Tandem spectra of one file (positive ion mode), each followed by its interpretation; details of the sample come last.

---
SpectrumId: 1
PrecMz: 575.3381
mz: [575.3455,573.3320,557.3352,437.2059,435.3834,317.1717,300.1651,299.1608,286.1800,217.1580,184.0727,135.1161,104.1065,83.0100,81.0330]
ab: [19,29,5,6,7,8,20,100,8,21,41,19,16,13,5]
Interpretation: Fragments with one fitting formula: 104.1065 C5H14NO+. Possible markers: 104.1065 (choline). It comes off at 823 s.

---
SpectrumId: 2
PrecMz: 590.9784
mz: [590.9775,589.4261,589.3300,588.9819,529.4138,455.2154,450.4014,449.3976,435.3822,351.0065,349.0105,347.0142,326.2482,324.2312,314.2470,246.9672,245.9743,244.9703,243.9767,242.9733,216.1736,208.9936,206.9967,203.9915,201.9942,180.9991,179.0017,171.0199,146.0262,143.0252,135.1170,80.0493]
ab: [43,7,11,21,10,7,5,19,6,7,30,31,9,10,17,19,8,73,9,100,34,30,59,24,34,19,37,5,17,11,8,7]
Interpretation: Fragments with one fitting formula: 80.0493 C5H6N+. It comes off at 824 s.

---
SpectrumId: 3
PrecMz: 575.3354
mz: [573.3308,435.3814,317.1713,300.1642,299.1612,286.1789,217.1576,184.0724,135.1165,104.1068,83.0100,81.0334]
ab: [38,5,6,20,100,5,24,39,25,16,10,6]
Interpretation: Fragments with one fitting formula: 104.1068 C5H14NO+, 81.0334 C5H5O+. Possible markers: 104.1068 (choline). It comes off at 825 s.

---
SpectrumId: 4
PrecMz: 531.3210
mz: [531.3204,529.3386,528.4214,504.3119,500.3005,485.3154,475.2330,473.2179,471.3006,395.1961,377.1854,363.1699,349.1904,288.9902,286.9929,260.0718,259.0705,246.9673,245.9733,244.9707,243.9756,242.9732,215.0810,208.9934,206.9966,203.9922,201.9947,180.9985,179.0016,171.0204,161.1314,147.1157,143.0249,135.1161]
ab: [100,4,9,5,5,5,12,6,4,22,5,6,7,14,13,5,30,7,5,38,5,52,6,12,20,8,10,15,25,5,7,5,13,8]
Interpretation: Losses from the precursor: HCN to 504.3119. It comes off at 827 s.

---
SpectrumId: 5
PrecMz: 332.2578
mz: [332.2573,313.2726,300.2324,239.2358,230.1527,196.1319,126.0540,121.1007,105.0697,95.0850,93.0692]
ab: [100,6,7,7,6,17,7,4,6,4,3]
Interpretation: Tentative composition C21H34NO2+. It comes off at 827 s.

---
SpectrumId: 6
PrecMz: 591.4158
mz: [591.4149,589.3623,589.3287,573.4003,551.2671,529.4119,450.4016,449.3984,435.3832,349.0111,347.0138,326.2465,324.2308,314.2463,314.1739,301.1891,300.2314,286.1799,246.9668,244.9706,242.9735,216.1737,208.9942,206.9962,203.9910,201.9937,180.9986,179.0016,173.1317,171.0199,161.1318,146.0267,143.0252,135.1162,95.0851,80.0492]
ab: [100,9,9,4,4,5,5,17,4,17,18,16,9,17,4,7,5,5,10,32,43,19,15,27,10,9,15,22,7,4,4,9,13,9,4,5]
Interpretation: Fragments with one fitting formula: 161.1318 C12H17+, 95.0851 C7H11+, 80.0492 C5H6N+. It comes off at 828 s.

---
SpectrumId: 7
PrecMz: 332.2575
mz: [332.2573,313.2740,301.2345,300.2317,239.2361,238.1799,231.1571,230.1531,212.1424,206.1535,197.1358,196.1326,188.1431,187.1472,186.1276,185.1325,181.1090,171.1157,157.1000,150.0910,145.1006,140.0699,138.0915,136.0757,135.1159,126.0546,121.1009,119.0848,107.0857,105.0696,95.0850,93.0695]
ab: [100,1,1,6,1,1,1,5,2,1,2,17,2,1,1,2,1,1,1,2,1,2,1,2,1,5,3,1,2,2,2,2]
ann: ["precursor",null,null,"C20H30NO+ loss of CH4O","C16H31O+ loss of C5H3NO","C14H24NO2+ loss of C7H10",null,"C15H20NO+",null,"C13H20NO+",null,"C11H18NO2+","C13H18N+","C14H19+","C13H16N+","C14H17+",null,null,null,"C9H12NO+","C11H13+","C7H10NO2+","C8H12NO+","C8H10NO+",null,"C6H8NO2+",null,"C9H11+","C8H11+","C8H9+","C7H11+","C7H9+"]
Interpretation: C21H34NO2+; most likely C21H33NO2 as [M+H]+. No structure assigned. It comes off at 828 s.

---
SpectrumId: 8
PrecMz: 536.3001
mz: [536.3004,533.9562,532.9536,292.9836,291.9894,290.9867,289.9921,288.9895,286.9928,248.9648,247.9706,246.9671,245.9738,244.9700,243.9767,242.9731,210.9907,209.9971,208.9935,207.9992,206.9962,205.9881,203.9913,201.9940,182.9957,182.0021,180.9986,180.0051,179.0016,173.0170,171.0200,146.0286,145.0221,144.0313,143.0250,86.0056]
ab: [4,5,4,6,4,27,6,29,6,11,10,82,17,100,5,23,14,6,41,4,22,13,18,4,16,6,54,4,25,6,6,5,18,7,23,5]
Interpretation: Tentative composition C32H42NO6+. A better scan would help confirm this. Some main peaks are unassigned, so the spectrum may be mixed. It comes off at 829 s.

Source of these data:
Organism or sample type: Dysidea (sponge)
Setting: Solomon Islands
Extract: dichloromethane-methanol (1:1)
Method: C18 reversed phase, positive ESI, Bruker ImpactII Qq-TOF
Material: frozen sponge tissue
Title: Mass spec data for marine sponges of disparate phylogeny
